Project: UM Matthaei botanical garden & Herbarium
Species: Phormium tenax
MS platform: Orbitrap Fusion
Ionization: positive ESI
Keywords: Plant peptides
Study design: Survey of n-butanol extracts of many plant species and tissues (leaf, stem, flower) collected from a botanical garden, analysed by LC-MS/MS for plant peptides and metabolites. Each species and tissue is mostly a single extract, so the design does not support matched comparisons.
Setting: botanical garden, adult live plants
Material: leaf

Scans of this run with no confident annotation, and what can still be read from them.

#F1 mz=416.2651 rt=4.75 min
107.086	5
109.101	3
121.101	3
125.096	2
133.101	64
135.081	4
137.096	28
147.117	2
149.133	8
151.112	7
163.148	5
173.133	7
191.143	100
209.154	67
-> Likely formula C21H34O7 ([M+NH4]+, ion C21H38NO7+). Confidence 0.73.
Peak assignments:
  107.086 C8H11+
  133.101 C10H13+
  137.096 C9H13O+
  149.133 C11H17+
  151.112 C10H15O+
  163.148 C12H19+
  173.133 C13H17+
  191.143 C13H19O+
  209.154 C13H21O2+

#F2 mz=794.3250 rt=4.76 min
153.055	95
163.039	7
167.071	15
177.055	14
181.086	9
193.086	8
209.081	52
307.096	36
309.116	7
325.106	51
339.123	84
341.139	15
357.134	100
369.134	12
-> [M+NH4]+ of C38H48O17; a weak lead is COc1cc(C(O)C(CO)Oc2c(OC)cc(C3OC(c4cc(OC)c(O)c(OC)c4)C4COCC34)cc2OC)ccc1OC1OC(CO)C(O)C(O)C1O or something close to it. Class: Lignan glycosides. Confidence 0.51.
Peak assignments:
  153.055 C8H9O3+
  163.039 C9H7O3+
  167.071 C9H11O3+
  177.055 C10H9O3+
  181.086 C10H13O3+
  193.086 C11H13O3+
  209.081 C11H13O4+
  307.096 C19H15O4+
  339.123 C20H19O5+
  341.139 C20H21O5+
  357.134 C20H21O6+
  369.134 C21H21O6+

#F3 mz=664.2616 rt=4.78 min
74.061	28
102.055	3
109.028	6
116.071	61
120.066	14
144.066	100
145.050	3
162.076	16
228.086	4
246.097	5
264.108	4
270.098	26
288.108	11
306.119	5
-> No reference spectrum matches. Candidate ion formulas, none certain: C32H42NO14+ (score 0.50, explains 85%). Low-mass fragments fit 162.076 C6H12NO4+, 144.066 C6H10NO3+, 120.066 C4H10NO3+, 116.071 C5H10NO2+, 109.028 C6H5O2+.
